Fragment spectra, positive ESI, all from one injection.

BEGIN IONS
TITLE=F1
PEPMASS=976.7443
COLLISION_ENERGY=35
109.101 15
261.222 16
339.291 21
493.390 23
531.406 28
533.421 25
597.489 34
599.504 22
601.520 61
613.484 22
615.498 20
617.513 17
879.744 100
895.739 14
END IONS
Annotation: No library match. No formula scored well. By mass alone: 109.101 C8H13+. The spectrum may be mixed. Observed at 8.5 min.

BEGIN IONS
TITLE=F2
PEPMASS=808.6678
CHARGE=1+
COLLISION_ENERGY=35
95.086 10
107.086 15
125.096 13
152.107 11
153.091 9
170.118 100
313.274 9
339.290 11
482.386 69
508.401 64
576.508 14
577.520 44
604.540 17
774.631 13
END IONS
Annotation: Ion formula probably C48H90NO8+. Observed at 8.5 min.
Fragment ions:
- 95.086: C7H11+
- 107.086: C8H11+
- 125.096: C8H13O+
- 152.107: C9H14NO+
- 153.091: C9H13O2+
- 170.118: C9H16NO2+
- 313.274: C19H37O3+
- 339.290: C21H39O3+
- 482.386: C28H52NO5+
- 508.401: C30H54NO5+
- 577.520: C37H69O4+

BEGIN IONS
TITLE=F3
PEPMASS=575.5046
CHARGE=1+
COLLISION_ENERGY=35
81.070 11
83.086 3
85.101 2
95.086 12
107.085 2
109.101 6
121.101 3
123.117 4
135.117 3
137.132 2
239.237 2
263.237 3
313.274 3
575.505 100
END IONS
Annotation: Ion formula probably C37H67O4+. The call may need more than this one scan. Observed at 8.5 min.
Fragment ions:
- 81.070: C6H9+
- 83.086: C6H11+
- 85.101: C6H13+
- 95.086: C7H11+
- 107.085: C8H11+
- 109.101: C8H13+
- 121.101: C9H13+
- 123.117: C9H15+
- 135.117: C10H15+
- 137.132: C10H17+
- 239.237: C16H31O+
- 263.237: C18H31O+
- 313.274: C19H37O3+
- 575.505: precursor

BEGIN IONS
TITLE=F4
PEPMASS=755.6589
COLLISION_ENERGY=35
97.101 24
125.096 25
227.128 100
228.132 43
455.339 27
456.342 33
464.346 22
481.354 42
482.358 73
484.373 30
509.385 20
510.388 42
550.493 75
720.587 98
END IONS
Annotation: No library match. No formula scored well. By mass alone: 125.096 C8H13O+, 97.101 C7H13+. The spectrum may be mixed. Observed at 8.5 min.

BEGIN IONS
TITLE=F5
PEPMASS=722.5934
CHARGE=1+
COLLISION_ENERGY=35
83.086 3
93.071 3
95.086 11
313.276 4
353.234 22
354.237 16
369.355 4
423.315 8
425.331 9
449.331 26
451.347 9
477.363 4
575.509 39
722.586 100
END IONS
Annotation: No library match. No formula scored well. By mass alone: 93.071 C7H9+, 83.086 C6H11+. Observed at 8.5 min.

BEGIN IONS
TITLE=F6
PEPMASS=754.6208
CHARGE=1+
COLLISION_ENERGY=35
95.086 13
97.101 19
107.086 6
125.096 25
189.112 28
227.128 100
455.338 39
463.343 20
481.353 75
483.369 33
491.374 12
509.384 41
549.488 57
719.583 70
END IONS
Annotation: Ion formula probably C44H84NO8+. Observed at 8.5 min.
Fragment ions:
- 95.086: C7H11+
- 97.101: C7H13+
- 107.086: C8H11+
- 125.096: C8H13O+
- 189.112: C9H17O4+
- 227.128: C12H19O4+
- 455.338: C26H47O6+
- 481.353: C28H49O6+
- 483.369: C28H51O6+
- 509.384: C30H53O6+
- 549.488: C35H65O4+
- 719.583: C44H79O7+

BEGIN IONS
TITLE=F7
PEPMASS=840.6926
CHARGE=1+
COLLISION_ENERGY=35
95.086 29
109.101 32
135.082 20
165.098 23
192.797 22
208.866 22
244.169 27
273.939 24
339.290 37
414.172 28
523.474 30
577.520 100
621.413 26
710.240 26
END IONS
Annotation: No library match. No formula scored well. By mass alone: 109.101 C8H13+, 95.086 C7H11+. Observed at 8.5 min.

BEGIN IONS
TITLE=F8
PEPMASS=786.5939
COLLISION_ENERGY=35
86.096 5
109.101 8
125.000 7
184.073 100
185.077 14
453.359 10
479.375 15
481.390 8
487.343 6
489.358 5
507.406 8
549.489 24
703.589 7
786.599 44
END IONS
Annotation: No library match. No formula scored well. By mass alone: 109.101 C8H13+, 86.096 C5H12N+. The spectrum may be mixed. Observed at 8.5 min.

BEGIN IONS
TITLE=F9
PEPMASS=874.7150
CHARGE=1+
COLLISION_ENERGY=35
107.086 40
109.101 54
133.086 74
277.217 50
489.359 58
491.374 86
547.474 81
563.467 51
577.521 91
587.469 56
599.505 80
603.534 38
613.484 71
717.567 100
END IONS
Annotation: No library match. No formula scored well. By mass alone: 109.101 C8H13+, 107.086 C8H11+. Observed at 8.5 min.

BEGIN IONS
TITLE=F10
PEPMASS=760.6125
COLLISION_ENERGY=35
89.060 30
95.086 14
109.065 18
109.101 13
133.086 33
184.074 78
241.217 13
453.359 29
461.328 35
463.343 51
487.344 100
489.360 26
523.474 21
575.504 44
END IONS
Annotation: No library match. No formula scored well. By mass alone: 109.101 C8H13+, 109.065 C7H9O+, 95.086 C7H11+, 89.060 C4H9O2+. Often a marker: 89.060 (polyethylene glycol unit); isomers are possible. The spectrum may be mixed. Observed at 8.5 min.

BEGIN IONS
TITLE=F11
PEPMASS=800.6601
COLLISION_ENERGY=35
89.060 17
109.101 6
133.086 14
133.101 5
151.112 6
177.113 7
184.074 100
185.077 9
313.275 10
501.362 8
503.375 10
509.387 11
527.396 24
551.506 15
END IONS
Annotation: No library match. No formula scored well. By mass alone: 151.112 C10H15O+, 109.101 C8H13+, 89.060 C4H9O2+. Often a marker: 89.060 (polyethylene glycol unit); isomers are possible. Observed at 8.5 min.

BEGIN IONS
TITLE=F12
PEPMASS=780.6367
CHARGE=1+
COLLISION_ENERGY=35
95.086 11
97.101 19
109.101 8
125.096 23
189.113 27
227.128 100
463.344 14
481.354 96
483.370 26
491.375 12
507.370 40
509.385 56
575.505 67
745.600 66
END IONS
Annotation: Ion formula probably C46H86NO8+. Observed at 8.6 min.
Fragment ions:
- 95.086: C7H11+
- 97.101: C7H13+
- 109.101: C8H13+
- 125.096: C8H13O+
- 189.113: C9H17O4+
- 227.128: C12H19O4+
- 463.344: C28H47O5+
- 481.354: C28H49O6+
- 483.370: C28H51O6+
- 491.375: C30H51O5+
- 507.370: C30H51O6+
- 509.385: C30H53O6+
- 575.505: C37H67O4+
- 745.600: C46H81O7+

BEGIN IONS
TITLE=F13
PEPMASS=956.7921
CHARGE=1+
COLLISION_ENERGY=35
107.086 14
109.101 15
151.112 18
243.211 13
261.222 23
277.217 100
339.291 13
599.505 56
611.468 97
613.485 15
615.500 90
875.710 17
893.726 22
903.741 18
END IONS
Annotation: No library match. No formula scored well. By mass alone: 151.112 C10H15O+, 109.101 C8H13+, 107.086 C8H11+. Observed at 8.6 min.

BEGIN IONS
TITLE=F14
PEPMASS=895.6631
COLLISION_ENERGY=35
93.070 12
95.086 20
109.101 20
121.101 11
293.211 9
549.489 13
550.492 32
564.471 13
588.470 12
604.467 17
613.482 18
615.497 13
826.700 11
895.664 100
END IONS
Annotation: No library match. No formula scored well. By mass alone: 121.101 C9H13+, 109.101 C8H13+, 95.086 C7H11+, 93.070 C7H9+. The spectrum may be mixed. Observed at 8.6 min.

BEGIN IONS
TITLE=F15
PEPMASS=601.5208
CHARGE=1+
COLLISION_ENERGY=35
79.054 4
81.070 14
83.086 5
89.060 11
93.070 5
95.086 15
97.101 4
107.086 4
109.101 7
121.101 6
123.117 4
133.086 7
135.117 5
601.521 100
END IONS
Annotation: Ion formula probably C39H69O4+. Observed at 8.6 min.
Fragment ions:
- 79.054: C6H7+
- 81.070: C6H9+
- 83.086: C6H11+
- 93.070: C7H9+
- 95.086: C7H11+
- 97.101: C7H13+
- 107.086: C8H11+
- 109.101: C8H13+
- 121.101: C9H13+
- 123.117: C9H15+
- 135.117: C10H15+
- 601.521: precursor

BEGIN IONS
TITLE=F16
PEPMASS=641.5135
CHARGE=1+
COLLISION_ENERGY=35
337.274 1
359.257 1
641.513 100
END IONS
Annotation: Ion formula probably C39H70NaO5+. Observed at 8.6 min.
Fragment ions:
- 337.274: C21H37O3+
- 359.257: C21H36NaO3+
- 641.513: precursor

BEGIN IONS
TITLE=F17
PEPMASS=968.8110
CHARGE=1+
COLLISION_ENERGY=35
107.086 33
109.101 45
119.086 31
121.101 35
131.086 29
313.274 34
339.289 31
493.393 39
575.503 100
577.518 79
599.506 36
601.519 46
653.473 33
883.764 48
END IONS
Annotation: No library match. No formula scored well. By mass alone: 131.086 C10H11+, 121.101 C9H13+, 119.086 C9H11+, 109.101 C8H13+, 107.086 C8H11+. Observed at 8.6 min.

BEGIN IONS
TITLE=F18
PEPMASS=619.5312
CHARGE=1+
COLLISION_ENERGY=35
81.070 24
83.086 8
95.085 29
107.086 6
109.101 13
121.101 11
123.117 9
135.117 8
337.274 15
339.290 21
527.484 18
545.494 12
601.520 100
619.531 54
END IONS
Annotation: Ion formula probably C39H71O5+. Observed at 8.6 min.
Fragment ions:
- 81.070: C6H9+
- 83.086: C6H11+
- 95.085: C7H11+
- 107.086: C8H11+
- 109.101: C8H13+
- 121.101: C9H13+
- 123.117: C9H15+
- 135.117: C10H15+
- 337.274: C21H37O3+
- 339.290: C21H39O3+
- 527.484: C36H63O2+
- 545.494: C36H65O3+
- 601.520: C39H69O4+
- 619.531: precursor

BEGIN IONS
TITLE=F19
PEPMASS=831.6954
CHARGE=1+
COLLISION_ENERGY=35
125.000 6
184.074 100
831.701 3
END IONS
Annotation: Ion C47H96N2O7P+, likely [M+H]+ of C47H95N2O7P; structure open. Observed at 8.6 min.
Fragment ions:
- 125.000: C2H6O4P+
- 184.074: C5H15NO4P+
- 831.701: precursor

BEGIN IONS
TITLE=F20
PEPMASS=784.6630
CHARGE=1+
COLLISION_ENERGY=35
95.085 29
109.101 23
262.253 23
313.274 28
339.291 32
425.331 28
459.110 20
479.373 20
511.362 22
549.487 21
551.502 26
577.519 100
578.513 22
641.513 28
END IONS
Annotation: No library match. No formula scored well. By mass alone: 109.101 C8H13+, 95.085 C7H11+. Observed at 8.6 min.

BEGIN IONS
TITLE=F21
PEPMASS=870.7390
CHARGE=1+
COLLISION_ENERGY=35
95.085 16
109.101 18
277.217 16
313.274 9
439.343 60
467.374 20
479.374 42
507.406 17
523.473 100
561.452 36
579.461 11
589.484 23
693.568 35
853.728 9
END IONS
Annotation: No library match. No formula scored well. By mass alone: 109.101 C8H13+, 95.085 C7H11+. Observed at 8.6 min.

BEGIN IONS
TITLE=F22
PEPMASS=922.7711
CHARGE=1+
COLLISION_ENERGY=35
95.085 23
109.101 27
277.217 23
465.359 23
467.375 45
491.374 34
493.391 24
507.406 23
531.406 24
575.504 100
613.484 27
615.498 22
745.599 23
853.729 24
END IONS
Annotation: Ion formula probably C55H104NO9+. Observed at 8.6 min.
Fragment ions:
- 95.085: C7H11+
- 109.101: C8H13+
- 277.217: C18H29O2+
- 465.359: C28H49O5+
- 467.375: C28H51O5+
- 491.374: C30H51O5+
- 493.391: C30H53O5+
- 507.406: C31H55O5+
- 575.504: C37H67O4+

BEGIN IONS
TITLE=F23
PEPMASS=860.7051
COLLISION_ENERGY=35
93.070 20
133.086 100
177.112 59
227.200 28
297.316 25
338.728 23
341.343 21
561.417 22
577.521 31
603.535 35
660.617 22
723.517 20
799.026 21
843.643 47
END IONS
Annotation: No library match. No formula scored well. By mass alone: 93.070 C7H9+. Observed at 8.6 min.

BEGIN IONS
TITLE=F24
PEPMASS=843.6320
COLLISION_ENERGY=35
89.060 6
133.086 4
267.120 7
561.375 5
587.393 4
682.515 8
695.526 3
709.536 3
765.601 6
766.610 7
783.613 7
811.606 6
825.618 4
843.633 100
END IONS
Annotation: Ion formula probably C49H88NaO9+. A better scan would help confirm this. The spectrum may be mixed. Observed at 8.7 min.
Fragment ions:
- 267.120: C12H20NaO5+
- 561.375: C31H54NaO7+
- 587.393: C33H56NaO7+
- 682.515: C41H71NaO6+•
- 709.536: C43H74NaO6+
- 811.606: C48H84NaO8+
- 843.633: precursor

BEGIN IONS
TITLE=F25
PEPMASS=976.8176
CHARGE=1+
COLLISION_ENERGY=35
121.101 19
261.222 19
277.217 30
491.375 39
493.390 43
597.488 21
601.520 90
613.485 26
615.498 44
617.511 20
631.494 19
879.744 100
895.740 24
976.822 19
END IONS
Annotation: Ion formula probably C59H110NO9+. Observed at 8.7 min.
Fragment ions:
- 121.101: C9H13+
- 261.222: C18H29O+
- 277.217: C18H29O2+
- 491.375: C30H51O5+
- 493.390: C30H53O5+
- 601.520: C39H69O4+
- 615.498: C39H67O5+
- 631.494: C39H67O6+
- 879.744: C57H99O6+
- 895.740: C57H99O7+
- 976.822: precursor

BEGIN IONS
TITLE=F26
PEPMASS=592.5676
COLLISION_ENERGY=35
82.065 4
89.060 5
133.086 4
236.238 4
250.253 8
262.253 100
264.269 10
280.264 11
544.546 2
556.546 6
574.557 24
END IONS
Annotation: A weak lead: Cer 38:2;O2, C38H73NO3, [M+H]+. Observed at 8.7 min.
Fragment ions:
- 250.253: C17H32N+
- 262.253: C18H32N+
- 264.269: C18H34N+
- 280.264: C18H34NO+
- 556.546: C38H70NO+
- 574.557: C38H72NO2+

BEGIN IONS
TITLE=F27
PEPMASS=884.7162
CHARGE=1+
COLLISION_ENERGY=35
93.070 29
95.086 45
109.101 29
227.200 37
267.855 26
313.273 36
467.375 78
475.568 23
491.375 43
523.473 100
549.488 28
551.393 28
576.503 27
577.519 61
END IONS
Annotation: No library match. No formula scored well. By mass alone: 109.101 C8H13+, 95.086 C7H11+, 93.070 C7H9+. Observed at 8.7 min.

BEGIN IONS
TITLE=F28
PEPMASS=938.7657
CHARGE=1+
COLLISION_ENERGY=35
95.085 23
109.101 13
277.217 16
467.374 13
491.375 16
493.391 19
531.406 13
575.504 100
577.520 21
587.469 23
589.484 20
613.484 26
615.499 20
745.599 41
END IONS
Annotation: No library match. No formula scored well. By mass alone: 109.101 C8H13+, 95.085 C7H11+. Observed at 8.7 min.

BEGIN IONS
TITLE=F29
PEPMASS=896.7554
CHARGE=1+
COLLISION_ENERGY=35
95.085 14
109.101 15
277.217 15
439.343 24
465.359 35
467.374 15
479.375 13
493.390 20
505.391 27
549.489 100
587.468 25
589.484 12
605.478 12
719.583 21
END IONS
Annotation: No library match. No formula scored well. By mass alone: 109.101 C8H13+, 95.085 C7H11+. Observed at 8.7 min.

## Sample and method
Organism: Homo sapiens
Instrument: Obitrap ID-X Tribrid
Study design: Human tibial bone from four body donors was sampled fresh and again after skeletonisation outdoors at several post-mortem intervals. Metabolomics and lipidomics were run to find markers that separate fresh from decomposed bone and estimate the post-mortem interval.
Material: tibial bone
Decomposition stage: Fresh
Clinical group: deceased body donor
Method: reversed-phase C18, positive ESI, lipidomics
Time: 2-10 days (fresh, pre-placement)
Project: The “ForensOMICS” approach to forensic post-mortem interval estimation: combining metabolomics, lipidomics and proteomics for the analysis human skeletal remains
